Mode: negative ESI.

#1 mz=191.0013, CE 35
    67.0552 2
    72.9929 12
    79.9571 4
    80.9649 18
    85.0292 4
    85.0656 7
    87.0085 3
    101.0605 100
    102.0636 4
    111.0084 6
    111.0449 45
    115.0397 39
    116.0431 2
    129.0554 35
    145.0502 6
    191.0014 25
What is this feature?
Ion C6H7O5S-, likely [M-H]- of C6H8O5S; structure open. The spectrum may be mixed. It comes off at 138 s.

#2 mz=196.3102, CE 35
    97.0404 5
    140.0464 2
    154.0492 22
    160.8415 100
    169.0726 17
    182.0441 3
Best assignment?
Likely inorganic or metal-containing ion. It comes off at 157 s.

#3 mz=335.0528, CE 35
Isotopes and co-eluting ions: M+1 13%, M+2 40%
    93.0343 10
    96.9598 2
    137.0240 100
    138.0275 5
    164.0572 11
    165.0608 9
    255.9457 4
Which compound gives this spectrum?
By mass alone: 93.0343 C6H5O-. Formula: undetermined. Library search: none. It comes off at 163 s.

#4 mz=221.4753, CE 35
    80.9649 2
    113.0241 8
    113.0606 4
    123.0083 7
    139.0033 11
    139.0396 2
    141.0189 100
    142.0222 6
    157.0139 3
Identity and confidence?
Formula: undetermined. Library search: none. It comes off at 177 s.

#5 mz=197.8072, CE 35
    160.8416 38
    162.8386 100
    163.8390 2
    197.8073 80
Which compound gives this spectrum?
Likely inorganic or metal-containing ion. It comes off at 182 s.

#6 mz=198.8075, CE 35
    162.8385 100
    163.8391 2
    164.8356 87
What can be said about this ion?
Likely inorganic or metal-containing ion. The spectrum may be mixed. It comes off at 184 s.

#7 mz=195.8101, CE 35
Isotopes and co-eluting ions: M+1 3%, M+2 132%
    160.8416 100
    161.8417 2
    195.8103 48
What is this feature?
Likely inorganic or metal-containing ion. It comes off at 187 s.

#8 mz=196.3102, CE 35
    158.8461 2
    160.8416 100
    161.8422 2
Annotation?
Likely inorganic or metal-containing ion. It comes off at 189 s.

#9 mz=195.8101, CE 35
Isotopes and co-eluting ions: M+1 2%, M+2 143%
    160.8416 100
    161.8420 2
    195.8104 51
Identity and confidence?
Likely inorganic or metal-containing ion. It comes off at 226 s.

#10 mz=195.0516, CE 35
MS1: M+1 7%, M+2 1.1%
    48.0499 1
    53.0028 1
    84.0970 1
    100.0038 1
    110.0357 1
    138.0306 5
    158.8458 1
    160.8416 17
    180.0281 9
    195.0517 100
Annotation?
Ion C7H7N4O3-, likely [M-H]- of C7H8N4O3; structure open. It comes off at 228 s.

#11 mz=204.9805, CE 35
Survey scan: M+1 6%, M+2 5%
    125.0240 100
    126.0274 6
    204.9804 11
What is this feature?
Ion C6H5O6S-, likely [M-H]- of C6H6O6S; structure open. Class: Organic sulfuric acids and derivatives. It comes off at 229 s.
Chance of each structure for C6H6O6S [M-H]-: Pyrogallol-2-O-sulfate, O=S(=O)(O)Oc1c(O)cccc1O 0.06 | 4-hydroxycatechol sulfate, O=S(=O)(O)Oc1cc(O)ccc1O 0.06 | Pyrogallol-1-O-sulphate, O=S(=O)(O)Oc1cccc(O)c1O 0.04 | (3,4-dihydroxyphenyl) hydrogen sulfate, O=S(=O)(O)Oc1ccc(O)c(O)c1 (in silico) 0.04 | none of these 0.80
Peak formulas, by exact mass: m/z 125.0240 C6H5O3- (SO3 lost) | m/z 204.9804 C6H5O6S- precursor

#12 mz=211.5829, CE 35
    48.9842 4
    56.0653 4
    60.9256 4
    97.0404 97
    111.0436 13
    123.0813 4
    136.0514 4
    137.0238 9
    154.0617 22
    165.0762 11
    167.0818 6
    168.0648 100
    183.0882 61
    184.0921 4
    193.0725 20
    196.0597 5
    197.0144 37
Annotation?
Formula: undetermined. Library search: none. It comes off at 243 s.

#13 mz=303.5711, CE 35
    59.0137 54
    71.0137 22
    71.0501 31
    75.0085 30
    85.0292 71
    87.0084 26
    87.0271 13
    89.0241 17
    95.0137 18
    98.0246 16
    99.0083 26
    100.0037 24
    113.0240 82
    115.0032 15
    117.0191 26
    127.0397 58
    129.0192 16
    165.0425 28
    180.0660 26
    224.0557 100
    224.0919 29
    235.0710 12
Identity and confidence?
By mass alone: 100.0037 C3H2NO3-, 99.0083 C4H3O3-, 98.0246 C4H4NO2-, 95.0137 C5H3O2-, 89.0241 C3H5O3-, 87.0084 C3H3O3-, 85.0292 C4H5O2-, 75.0085 C2H3O3-, 71.0501 C4H7O-, 71.0137 C3H3O2-, 59.0137 C2H3O2-. Possible markers: 89.0241 (lactate). Formula: undetermined. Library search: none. It comes off at 251 s.

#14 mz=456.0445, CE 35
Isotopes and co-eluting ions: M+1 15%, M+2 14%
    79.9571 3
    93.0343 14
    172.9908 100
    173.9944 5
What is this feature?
By mass alone: 93.0343 C6H5O-. Formula: undetermined. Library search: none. It comes off at 265 s.

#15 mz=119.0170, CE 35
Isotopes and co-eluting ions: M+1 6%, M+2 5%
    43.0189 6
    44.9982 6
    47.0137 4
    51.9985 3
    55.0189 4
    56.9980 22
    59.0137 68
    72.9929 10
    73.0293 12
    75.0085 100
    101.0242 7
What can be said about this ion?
By mass alone: 73.0293 C3H5O2-, 59.0137 C2H3O2-, 56.9980 C2HO2-, 43.0189 C2H3O-. Formula: undetermined. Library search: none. It comes off at 287 s.

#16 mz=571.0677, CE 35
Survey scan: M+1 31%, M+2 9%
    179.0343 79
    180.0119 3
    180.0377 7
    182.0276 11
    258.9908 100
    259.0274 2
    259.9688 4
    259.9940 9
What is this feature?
Tentative formulas, best first: C22H23N2O12S2-, score 0.09. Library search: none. It comes off at 295 s.

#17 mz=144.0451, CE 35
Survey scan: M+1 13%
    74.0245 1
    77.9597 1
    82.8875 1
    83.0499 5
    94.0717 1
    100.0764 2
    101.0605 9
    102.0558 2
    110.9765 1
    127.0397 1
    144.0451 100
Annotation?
Best ion formula, uncertain: C9H6NO-. It comes off at 299 s.

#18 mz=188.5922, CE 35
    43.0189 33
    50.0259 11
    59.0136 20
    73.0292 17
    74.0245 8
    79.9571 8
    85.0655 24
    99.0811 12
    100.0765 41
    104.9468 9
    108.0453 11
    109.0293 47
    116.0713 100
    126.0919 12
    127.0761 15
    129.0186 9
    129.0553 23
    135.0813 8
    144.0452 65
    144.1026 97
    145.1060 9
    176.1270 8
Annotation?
Formula: undetermined. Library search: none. It comes off at 309 s.

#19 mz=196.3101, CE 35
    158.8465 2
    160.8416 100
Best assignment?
Likely inorganic or metal-containing ion. It comes off at 366 s.

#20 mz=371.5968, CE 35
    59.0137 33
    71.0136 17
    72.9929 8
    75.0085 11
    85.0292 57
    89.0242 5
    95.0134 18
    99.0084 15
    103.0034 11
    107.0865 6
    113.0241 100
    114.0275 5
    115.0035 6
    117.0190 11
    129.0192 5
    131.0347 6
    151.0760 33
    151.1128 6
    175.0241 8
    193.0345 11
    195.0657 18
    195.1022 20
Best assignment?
By mass alone: 151.1128 C10H15O-, 151.0760 C9H11O2-, 131.0347 C5H7O4-, 117.0190 C4H5O4-, 115.0035 C4H3O4-, 113.0241 C5H5O3-, 107.0865 C8H11-, 103.0034 C3H3O4-, 99.0084 C4H3O3-, 95.0134 C5H3O2-, 89.0242 C3H5O3-, 85.0292 C4H5O2-, 75.0085 C2H3O3-, 72.9929 C2HO3-, 71.0136 C3H3O2-, 59.0137 C2H3O2-. Possible markers: 113.0241 (hexuronic acid or hexose fragment). Formula: undetermined. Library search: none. It comes off at 366 s.

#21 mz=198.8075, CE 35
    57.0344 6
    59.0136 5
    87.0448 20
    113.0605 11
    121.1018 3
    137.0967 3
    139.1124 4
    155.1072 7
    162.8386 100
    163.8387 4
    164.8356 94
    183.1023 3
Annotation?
Likely inorganic or metal-containing ion. It comes off at 368 s.

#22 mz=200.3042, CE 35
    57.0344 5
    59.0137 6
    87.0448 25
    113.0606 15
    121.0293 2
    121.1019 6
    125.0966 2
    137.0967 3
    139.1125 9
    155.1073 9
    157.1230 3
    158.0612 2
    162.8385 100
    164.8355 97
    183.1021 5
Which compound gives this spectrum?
Formula: undetermined. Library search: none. It comes off at 369 s.

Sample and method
Acquired on: Thermo Orbitrap Exploris 480
Run type: pooled QC
This injection: material: Urine; sample source: Solvent Mixture; chromatography: Reversed phase; ACQUITY UPLC HSS C18 (100 x 2.1mm,1.8um)
Dataset: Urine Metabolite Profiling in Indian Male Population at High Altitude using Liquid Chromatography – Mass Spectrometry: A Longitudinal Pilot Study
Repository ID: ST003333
